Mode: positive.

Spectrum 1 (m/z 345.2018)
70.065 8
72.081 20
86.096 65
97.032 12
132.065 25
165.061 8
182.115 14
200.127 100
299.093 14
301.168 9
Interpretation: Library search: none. No formula scored well. Small ions: 132.065 C5H10NO3+, 86.096 C5H12N+, 72.081 C4H10N+, 70.065 C4H8N+. Commonly read as 86.096 (leucine or isoleucine immonium), though other structures fit. It comes off at 762 s.

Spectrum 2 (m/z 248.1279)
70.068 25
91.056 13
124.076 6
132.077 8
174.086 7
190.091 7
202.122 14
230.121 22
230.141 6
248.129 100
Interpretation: Likely formula C14H17NO3 ([M+H]+, ion C14H18NO3+). It comes off at 781 s.

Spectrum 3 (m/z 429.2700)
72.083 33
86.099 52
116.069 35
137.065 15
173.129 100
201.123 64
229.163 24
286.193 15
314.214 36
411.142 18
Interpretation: Best ion formula, uncertain: C20H37N4O6+. It comes off at 769 s.

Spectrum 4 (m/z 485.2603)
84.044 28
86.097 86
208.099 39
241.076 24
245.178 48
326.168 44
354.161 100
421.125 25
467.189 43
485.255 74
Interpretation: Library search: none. No formula scored well. Small ions: 86.097 C5H12N+, 84.044 C4H6NO+. Commonly read as 86.097 (leucine or isoleucine immonium), 84.044 (glutamate or glutamine fragment), though other structures fit. It comes off at 759 s.

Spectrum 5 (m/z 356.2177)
70.068 80
72.083 54
86.096 29 C5H12N+
98.063 80
116.072 93 C5H10NO2+
126.056 73 C6H8NO2+
168.068 16
197.128 100 C10H17N2O2+ (C7H13NO3 lost)
227.094 32
338.162 29
Interpretation: Likely formula C17H29N3O5 ([M+H]+, ion C17H30N3O5+). Class: Carboxylic acids and derivatives. Estimated probability 0.90. It comes off at 763 s.
Possible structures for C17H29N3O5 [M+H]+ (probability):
CC(C)CC(NC(=O)C(NC(=O)C1CCCN1C=O)C(C)C)C(=O)O (in silico) 6%
CCC(C)C(NC(=O)C(NC(=O)C1CCCN1C=O)C(C)C)C(=O)O (in silico) 4%
not listed 90%

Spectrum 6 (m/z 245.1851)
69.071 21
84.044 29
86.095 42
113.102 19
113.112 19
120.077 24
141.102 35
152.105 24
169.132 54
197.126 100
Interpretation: Ion formula C12H25N2O3+; adduct and structure open. A better scan would help confirm this. It comes off at 760 s.

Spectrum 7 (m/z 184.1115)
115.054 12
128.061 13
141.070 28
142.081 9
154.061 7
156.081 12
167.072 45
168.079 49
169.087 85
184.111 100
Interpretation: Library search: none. No formula scored well. Losses from the precursor: C2H4 to 156.081. Small ions: 156.081 C11H10N+, 141.070 C11H9+, 115.054 C9H7+. It comes off at 772 s.

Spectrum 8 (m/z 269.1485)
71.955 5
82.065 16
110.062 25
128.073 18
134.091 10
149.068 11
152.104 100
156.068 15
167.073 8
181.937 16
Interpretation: Best ion formula, uncertain: C13H21N2O4+. This spectrum alone may not be enough to confirm it. It comes off at 777 s.

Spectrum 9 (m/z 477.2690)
86.095 19 C5H12N+
120.076 14 C3H10N3O2+
120.086 28
143.113 15
187.142 97
215.141 44
263.138 100 C14H19N2O3+
362.194 34 C20H28NO5+ (C4H9N3O lost)
378.120 17
459.194 14
Interpretation: Best ion formula, uncertain: C24H37N4O6+. Estimated probability 0.80. It comes off at 778 s.

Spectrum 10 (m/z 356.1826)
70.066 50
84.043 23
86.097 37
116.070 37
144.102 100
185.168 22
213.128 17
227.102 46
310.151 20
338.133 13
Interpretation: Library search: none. No formula scored well. Small ions: 116.070 C5H10NO2+, 86.097 C5H12N+, 70.066 C4H8N+. Commonly read as 86.097 (leucine or isoleucine immonium), 70.066 (proline immonium), though other structures fit. It comes off at 776 s.

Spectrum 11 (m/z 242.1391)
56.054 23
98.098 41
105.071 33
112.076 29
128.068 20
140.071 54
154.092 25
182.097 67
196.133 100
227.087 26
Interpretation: Best ion formula, uncertain: C12H20NO4+. It comes off at 765 s.

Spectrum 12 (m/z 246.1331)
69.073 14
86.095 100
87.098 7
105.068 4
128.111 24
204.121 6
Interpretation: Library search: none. Formula candidates: C11H20NO5+ 0.24. Small ions: 86.095 C5H12N+. Commonly read as 86.095 (leucine or isoleucine immonium), though other structures fit. It comes off at 778 s.

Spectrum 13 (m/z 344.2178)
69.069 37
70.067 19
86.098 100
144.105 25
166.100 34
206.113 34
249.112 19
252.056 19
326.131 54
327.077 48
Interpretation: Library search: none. No formula scored well. Small ions: 86.098 C5H12N+, 69.069 C5H9+. Commonly read as 86.098 (leucine or isoleucine immonium), though other structures fit. It comes off at 765 s.

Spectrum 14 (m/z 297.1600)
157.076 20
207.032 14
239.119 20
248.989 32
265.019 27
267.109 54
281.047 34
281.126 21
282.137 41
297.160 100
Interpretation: Best ion formula, uncertain: C18H21N2O2+. A better scan would help confirm this. Some main peaks are unassigned, so the spectrum may be mixed. It comes off at 781 s.

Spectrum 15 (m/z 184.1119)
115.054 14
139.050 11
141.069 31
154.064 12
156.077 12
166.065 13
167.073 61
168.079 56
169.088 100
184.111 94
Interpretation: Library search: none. No formula scored well. Small ions: 115.054 C9H7+. It comes off at 771 s.

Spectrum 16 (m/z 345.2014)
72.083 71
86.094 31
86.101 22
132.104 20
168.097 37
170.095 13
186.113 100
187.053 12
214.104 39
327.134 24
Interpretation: Likely formula C16H28N2O6 ([M+H]+, ion C16H29N2O6+). Some main peaks are unassigned, so the spectrum may be mixed. It comes off at 782 s.

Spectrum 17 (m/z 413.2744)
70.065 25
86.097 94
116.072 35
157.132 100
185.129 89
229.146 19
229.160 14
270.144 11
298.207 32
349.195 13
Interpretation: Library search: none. No formula scored well. Small ions: 116.072 C5H10NO2+, 86.097 C5H12N+, 70.065 C4H8N+. Commonly read as 86.097 (leucine or isoleucine immonium), 70.065 (proline immonium), though other structures fit. It comes off at 757 s.

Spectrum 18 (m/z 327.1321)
86.097 6 C5H12N+
98.986 13
152.064 5
156.088 5
162.056 10 C9H8NO2+ (C7H12NNaO2 lost)
180.063 63 C7H11NNaO3+ (C9H9NO lost)
215.022 7
263.128 8 C15H19O4+ (CHN2Na lost)
312.138 13
327.130 100 C16H20N2NaO4+ precursor
Interpretation: Likely formula C16H20N2O4 ([M+Na]+, ion C16H20N2NaO4+). This ion alone may not settle the call. Estimated probability 0.75. It comes off at 762 s.

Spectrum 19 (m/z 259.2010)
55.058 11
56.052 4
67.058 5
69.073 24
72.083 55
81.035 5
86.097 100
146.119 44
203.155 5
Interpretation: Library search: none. No formula scored well. Small ions: 146.119 C7H16NO2+, 86.097 C5H12N+. Commonly read as 86.097 (leucine or isoleucine immonium), though other structures fit. It comes off at 770 s.

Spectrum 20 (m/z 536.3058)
72.083 13
86.098 16
181.094 16 C4H13N4O4+
185.163 27
209.091 11 C10H13N2O3+
280.166 22 C14H22N3O3+
281.051 24 C10H9N4O6+
326.961 12
393.249 100 C20H33N4O4+ (C6H9NO3 lost)
421.245 73 C21H33N4O5+ (C5H9NO2 lost)
Interpretation: Likely formula C26H41N5O7 ([M+H]+, ion C26H42N5O7+). Class: Polypeptides. Estimated probability 0.86. It comes off at 779 s.
Possible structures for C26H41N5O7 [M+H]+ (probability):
CCC(C)C(NC(=O)C(NC(=O)C1CCCN1C(=O)C1CCC(=O)N1)C(C)C)C(=O)N1CCCC1C(=O)O (in silico) 11%
not listed 89%

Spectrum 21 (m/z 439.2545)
70.066 44 C4H8N+
72.083 52
116.071 100 C5H10NO2+
197.130 39
213.117 31
215.147 14
229.156 29 C11H21N2O3+
296.195 26 C15H26N3O3+ (C6H9NO3 lost)
324.198 15
421.141 16
Interpretation: Likely formula C21H34N4O6 ([M+H]+, ion C21H35N4O6+). Estimated probability 0.82. It comes off at 774 s.

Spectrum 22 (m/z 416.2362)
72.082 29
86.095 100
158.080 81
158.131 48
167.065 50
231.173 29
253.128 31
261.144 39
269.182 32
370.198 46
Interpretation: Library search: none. No formula scored well. Small ions: 72.082 C4H10N+. It comes off at 768 s.

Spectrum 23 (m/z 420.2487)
70.066 11 C4H8N+
86.100 7
96.043 9 C5H6NO+
116.073 8
182.154 13 C11H20NO+
209.122 10
277.191 61 C16H25N2O2+ (C6H9NO3 lost)
307.086 11
325.218 7
420.247 100 C22H34N3O5+ precursor
Interpretation: Best ion formula, uncertain: C22H34N3O5+. Class: Carboxylic acids and derivatives. Estimated probability 0.79. It comes off at 771 s.

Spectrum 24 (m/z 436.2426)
84.083 22
86.097 19 C5H12N+
120.080 9 C8H10N+
130.086 100 C6H12NO2+
153.018 8 C7H5O4+
166.082 8 C4H12N3O4+
243.169 75 C12H23N2O3+ (C10H11NO3 lost)
271.159 25
390.182 13
418.198 15
Interpretation: Likely formula C22H33N3O6 ([M+H]+, ion C22H34N3O6+). Estimated probability 0.88. It comes off at 773 s.

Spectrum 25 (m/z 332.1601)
128.047 60
132.044 21 C8H6NO+
145.073 25
146.060 100 C9H8NO+ (C8H14N2O3 lost)
156.046 17
173.071 32 C10H9N2O+ (C7H13NO3 lost)
201.061 30
268.141 22
286.198 14
314.146 28
Interpretation: Likely formula C17H21N3O4 ([M+H]+, ion C17H22N3O4+). Estimated probability 0.83. It comes off at 782 s.

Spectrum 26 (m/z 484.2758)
86.097 67 C5H12N+
129.065 34
195.075 31
212.104 36 C9H14N3O3+
240.099 100
245.186 69 C12H25N2O3+
308.160 28 C15H22N3O4+ (C7H16N2O3 lost)
325.182 35
353.184 91
484.277 41 C22H38N5O7+ precursor
Interpretation: Likely formula C22H37N5O7 ([M+H]+, ion C22H38N5O7+). Class: Polypeptides. Estimated probability 0.88. It comes off at 780 s.

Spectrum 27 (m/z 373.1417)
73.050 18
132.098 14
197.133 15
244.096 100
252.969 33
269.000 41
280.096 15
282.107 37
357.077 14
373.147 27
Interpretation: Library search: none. No formula scored well. It comes off at 778 s.

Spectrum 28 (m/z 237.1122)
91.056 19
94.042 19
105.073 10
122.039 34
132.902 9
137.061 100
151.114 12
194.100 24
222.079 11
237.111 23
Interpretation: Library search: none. No formula scored well. Losses from the precursor: C6H10O4 to 91.056. Small ions: 91.056 C7H7+. Commonly read as 91.056 (benzyl or tropylium), though other structures fit. It comes off at 779 s.

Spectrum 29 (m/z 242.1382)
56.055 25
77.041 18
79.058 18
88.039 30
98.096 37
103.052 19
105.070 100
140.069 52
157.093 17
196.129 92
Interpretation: Best ion formula, uncertain: C12H20NO4+. A better scan would help confirm this. It comes off at 774 s.

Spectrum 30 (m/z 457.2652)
86.097 100 C5H12N+
116.073 21
175.128 21
178.062 21 C8H8N3O2+
201.123 25 C9H17N2O3+
213.116 34
229.112 54
342.210 22
429.247 33
439.271 50
Interpretation: Best ion formula, uncertain: C21H37N4O7+. Estimated probability 0.54. It comes off at 757 s.

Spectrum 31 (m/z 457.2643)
86.094 46
116.069 54
144.104 85
178.053 26
201.121 85
213.126 38
229.116 100 C5H17N4O6+
229.156 49 C11H21N2O3+
342.202 63 C16H28N3O5+ (C5H9NO2 lost)
439.214 27
Interpretation: Best ion formula, uncertain: C21H37N4O7+. Estimated probability 0.54. It comes off at 764 s.

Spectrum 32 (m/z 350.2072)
69.072 8
86.098 100 C5H12N+
120.080 45 C8H10N+
157.133 100 C8H17N2O+ (C10H11NO3 lost)
166.084 18
185.128 20 C9H17N2O2+ (C9H11NO2 lost)
191.122 8
217.093 8
219.117 7 C17H15+ (CH13N3O4 lost)
332.202 7
Interpretation: [M+H]+ of C18H27N3O4; a weak lead is Ile-Ala-Phe, CCC(C)C(N)C(=O)NC(C)C(=O)NC(Cc1ccccc1)C(=O)O or something close to it. Estimated probability 0.52. It comes off at 770 s.
Possible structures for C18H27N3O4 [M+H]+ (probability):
Ile-Ala-Phe, CCC(C)C(N)C(=O)NC(C)C(=O)NC(Cc1ccccc1)C(=O)O 40%
Leu-Ala-Phe, CC(C)CC(N)C(=O)NC(C)C(=O)NC(Cc1ccccc1)C(=O)O 6%
not listed 54%

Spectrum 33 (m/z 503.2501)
70.065 14 C4H8N+
86.098 13 C5H12N+
116.069 13
136.076 14 C8H10NO+
140.074 7
167.080 6
197.125 7 C5H17N4O4+
259.075 20 C18H11O2+
279.136 100
344.169 14 C16H26NO7+ (C9H9N3 lost)
Interpretation: Likely formula C25H34N4O7 ([M+H]+, ion C25H35N4O7+). Estimated probability 0.90. It comes off at 764 s.
Possible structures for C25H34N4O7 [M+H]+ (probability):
CCC(C)C(NC(=O)C1CCC(=O)N1)C(=O)N1CCCC1C(=O)NC(Cc1ccc(O)cc1)C(=O)O (in silico) 15%
CC(C)CC(NC(=O)C1CCC(=O)N1)C(=O)N1CCCC1C(=O)NC(Cc1ccc(O)cc1)C(=O)O (in silico) 5%
not listed 80%

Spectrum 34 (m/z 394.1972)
103.056 21
120.082 100 C8H10N+
164.062 14
177.054 16 C10H9O3+
201.121 45
229.140 25
235.107 96 C12H15N2O3+ (C7H13NO3 lost)
263.112 17
376.185 15 C19H26N3O5+ (H2O lost)
376.216 18
Interpretation: Likely formula C19H27N3O6 ([M+H]+, ion C19H28N3O6+). Estimated probability 0.81. It comes off at 766 s.
Possible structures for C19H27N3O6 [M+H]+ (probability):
Asp-Leu-Phe, CC(C)CC(NC(=O)C(N)CC(=O)O)C(=O)NC(Cc1ccccc1)C(=O)O 4%
Asp-Phe-Leu, CC(C)CC(NC(=O)C(Cc1ccccc1)NC(=O)C(N)CC(=O)O)C(=O)O 4%
Phe-Asp-Ile, CCC(C)C(NC(=O)C(CC(=O)O)NC(=O)C(N)Cc1ccccc1)C(=O)O 4%
Leu-Phe-Asp, CC(C)CC(N)C(=O)NC(Cc1ccccc1)C(=O)NC(CC(=O)O)C(=O)O 3%
Phe-Asp-Leu, CC(C)CC(NC(=O)C(CC(=O)O)NC(=O)C(N)Cc1ccccc1)C(=O)O 3%
not listed 82%

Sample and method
Source given for the study: vinegar
Mass spectrometer: Agilent 5977B,  TripleTOF5600
Material: commercial vinegar
Dataset: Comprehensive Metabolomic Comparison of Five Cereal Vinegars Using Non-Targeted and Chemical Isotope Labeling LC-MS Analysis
